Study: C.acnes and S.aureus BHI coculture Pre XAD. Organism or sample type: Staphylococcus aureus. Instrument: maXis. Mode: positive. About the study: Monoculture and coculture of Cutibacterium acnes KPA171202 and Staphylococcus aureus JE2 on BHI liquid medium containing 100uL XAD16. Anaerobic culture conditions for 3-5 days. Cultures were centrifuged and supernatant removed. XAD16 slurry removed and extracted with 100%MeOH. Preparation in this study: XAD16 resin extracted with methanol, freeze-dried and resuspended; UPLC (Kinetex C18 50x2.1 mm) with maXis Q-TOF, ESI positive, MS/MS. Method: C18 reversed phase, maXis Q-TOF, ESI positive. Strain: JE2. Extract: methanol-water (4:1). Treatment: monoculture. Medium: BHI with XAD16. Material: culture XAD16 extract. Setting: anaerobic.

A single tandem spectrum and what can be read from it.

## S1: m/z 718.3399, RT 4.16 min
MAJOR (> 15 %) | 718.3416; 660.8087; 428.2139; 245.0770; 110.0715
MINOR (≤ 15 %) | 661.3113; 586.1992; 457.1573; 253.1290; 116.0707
Low-mass fragments fit 116.0707 C5H10NO2+, 110.0715 C5H8N3+.
